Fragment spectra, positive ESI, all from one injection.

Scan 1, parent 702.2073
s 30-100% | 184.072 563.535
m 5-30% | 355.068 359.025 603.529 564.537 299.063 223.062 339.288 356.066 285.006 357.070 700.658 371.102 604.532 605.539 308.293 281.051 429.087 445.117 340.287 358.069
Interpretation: Likely siloxane background ion. This scan alone may not settle the call. (p = 0.93). Retention time: 9.4 min.

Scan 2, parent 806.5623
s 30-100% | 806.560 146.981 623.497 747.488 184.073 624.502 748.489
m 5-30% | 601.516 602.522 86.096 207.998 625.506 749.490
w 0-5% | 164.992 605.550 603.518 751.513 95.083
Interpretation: Ion formula probably C44H82NNaO8P+. (p = 0.74). Retention time: 9.7 min.
Peak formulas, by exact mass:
86.096 = C5H12N+
146.981 = C2H5NaO4P+
164.992 = C2H7NaO5P+
747.488 = C41H73NaO8P+ loss of C3H9N
806.560 = precursor

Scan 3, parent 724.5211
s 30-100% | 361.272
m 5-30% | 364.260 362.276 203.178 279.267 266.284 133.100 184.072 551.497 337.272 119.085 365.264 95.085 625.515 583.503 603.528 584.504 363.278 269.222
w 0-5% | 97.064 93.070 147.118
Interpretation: Ion formula probably C41H75NO7P+. This scan alone may not settle the call. (p = 0.79). Retention time: 9.7 min.
Peak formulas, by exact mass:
93.070 = C7H9+
95.085 = C7H11+
97.064 = C6H9O+
119.085 = C9H11+
133.100 = C10H13+
147.118 = C11H15+
184.072 = C5H15NO4P+
203.178 = C15H23+
266.284 = C18H36N+
279.267 = C19H35O+
337.272 = C21H37O3+
361.272 = C23H37O3+
584.504 = C38H66NO3+
625.515 = C41H69O4+ loss of H6NO3P

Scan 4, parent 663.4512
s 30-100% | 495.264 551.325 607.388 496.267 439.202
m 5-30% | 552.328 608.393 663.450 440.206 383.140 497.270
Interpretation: [M+H]+ of C42H63O4P, probably Tris(2,4-di-tert-butylphenyl)phosphate, CC(C)(C)c1ccc(OP(=O)(Oc2ccc(C(C)(C)C)cc2C(C)(C)C)Oc2ccc(C(C)(C)C)cc2C(C)(C)C)c(C(C)(C)C)c1. Likely class: Organic phosphoric acids and derivatives. (p = 0.84). Retention time: 11.0 min.
Peak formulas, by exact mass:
383.140 = C22H24O4P+
439.202 = C26H32O4P+
495.264 = C30H40O4P+
551.325 = C34H48O4P+
607.388 = C38H56O4P+ loss of C4H8
663.450 = precursor
Chance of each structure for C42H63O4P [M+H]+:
Tris(2,4-di-tert-butylphenyl)phosphate, CC(C)(C)c1ccc(OP(=O)(Oc2ccc(C(C)(C)C)cc2C(C)(C)C)Oc2ccc(C(C)(C)C)cc2C(C)(C)C)c(C(C)(C)C)c1 0.84
none of these 0.16

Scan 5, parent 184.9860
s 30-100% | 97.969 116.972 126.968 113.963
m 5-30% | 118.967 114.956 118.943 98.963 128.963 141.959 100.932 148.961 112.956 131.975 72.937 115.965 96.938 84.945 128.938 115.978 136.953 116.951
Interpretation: Likely inorganic or metal-containing ion. (p = 0.80). Retention time: 12.3 min.

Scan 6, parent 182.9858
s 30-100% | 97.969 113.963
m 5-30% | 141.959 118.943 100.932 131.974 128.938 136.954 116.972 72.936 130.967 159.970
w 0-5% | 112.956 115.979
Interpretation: Likely inorganic or metal-containing ion. (p = 0.80). Retention time: 12.4 min.

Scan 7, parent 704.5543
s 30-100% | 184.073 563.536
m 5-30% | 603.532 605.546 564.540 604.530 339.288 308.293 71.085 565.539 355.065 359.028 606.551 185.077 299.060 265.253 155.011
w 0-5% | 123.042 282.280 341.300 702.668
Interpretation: Ion formula probably C39H79NO7P+. Likely class: Glycerophospholipids. (p = 0.87). Retention time: 9.7 min.
Peak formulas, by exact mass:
71.085 = C5H11+
155.011 = C3H8O5P+
184.073 = C5H15NO4P+
265.253 = C18H33O+
282.280 = C18H36NO+
308.293 = C20H38NO+
339.288 = C21H39O3+
563.536 = C37H71O3+
603.532 = C39H71O4+
604.530 = C38H70NO4+
605.546 = C39H73O4+ loss of H6NO3P

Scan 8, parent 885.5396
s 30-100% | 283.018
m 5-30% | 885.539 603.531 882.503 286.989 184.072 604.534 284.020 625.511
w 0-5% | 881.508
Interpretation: C45H83NaO13P+; most likely C45H83O13P as [M+Na]+. No structure assigned. Likely class: Glycerophospholipids. This scan alone may not settle the call. (p = 0.90). Retention time: 9.5 min.

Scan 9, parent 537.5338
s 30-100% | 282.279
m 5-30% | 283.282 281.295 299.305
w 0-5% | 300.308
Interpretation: Tentatively N-[2-(hexadecanoylamino)ethyl]hexadecanamide, CCCCCCCCCCCCCCCC(=O)NCCNC(=O)CCCCCCCCCCCCCCC or a related isomer (C34H68N2O2, [M+H]+). Likely class: Fatty Acyls. (p = 0.68). Retention time: 11.4 min.
Peak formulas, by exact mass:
281.295 = C18H37N2+
282.279 = C18H36NO+
299.305 = C18H39N2O+
Chance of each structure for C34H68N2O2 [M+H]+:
N-[2-(hexadecanoylamino)ethyl]hexadecanamide, CCCCCCCCCCCCCCCC(=O)NCCNC(=O)CCCCCCCCCCCCCCC 0.68
none of these 0.32

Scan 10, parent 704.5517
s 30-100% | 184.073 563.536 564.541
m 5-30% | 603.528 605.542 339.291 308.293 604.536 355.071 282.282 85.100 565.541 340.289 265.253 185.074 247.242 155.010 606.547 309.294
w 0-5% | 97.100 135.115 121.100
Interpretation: Ion formula probably C39H79NO7P+. Likely class: Glycerophospholipids. (p = 0.87). Retention time: 9.6 min.
Peak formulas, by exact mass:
85.100 = C6H13+
97.100 = C7H13+
121.100 = C9H13+
135.115 = C10H15+
155.010 = C3H8O5P+
184.073 = C5H15NO4P+
247.242 = C18H31+
265.253 = C18H33O+
282.282 = C18H36NO+
308.293 = C20H38NO+
339.291 = C21H39O3+
563.536 = C37H71O3+
603.528 = C39H71O4+

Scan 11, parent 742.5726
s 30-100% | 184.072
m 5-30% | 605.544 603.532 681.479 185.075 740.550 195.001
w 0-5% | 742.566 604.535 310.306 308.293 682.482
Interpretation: C42H81NO7P+; most likely C42H80NO7P as [M+H]+. No structure assigned. Likely class: Glycerophospholipids. This scan alone may not settle the call. (p = 0.86). Retention time: 9.5 min.
Peak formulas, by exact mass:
184.072 = C5H15NO4P+
308.293 = C20H38NO+
742.566 = precursor

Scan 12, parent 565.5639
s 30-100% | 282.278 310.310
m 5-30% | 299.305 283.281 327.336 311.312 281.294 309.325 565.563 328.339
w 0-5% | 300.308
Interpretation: [M+H]+ of C36H72N2O2; probably N-[2-(hexadecanoylamino)ethyl]octadecanamide, CCCCCCCCCCCCCCCCCC(=O)NCCNC(=O)CCCCCCCCCCCCCCC or a near isomer. Likely class: Fatty Acyls. (p = 0.73). Retention time: 9.7 min.
Peak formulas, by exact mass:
281.294 = C18H37N2+
282.278 = C18H36NO+
299.305 = C18H39N2O+
309.325 = C20H41N2+
310.310 = C20H40NO+
327.336 = C20H43N2O+
565.563 = precursor
Chance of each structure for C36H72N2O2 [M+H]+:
N-[2-(hexadecanoylamino)ethyl]octadecanamide, CCCCCCCCCCCCCCCCCC(=O)NCCNC(=O)CCCCCCCCCCCCCCC 0.73
none of these 0.27

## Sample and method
Source: Homo sapiens
Acquired on: maXis
Run details: material: saliva; time: time point 4; method: Vials; extract: methanol
Dataset: SEED - Saliva Metabolomics
Tags: SEED, Saliva
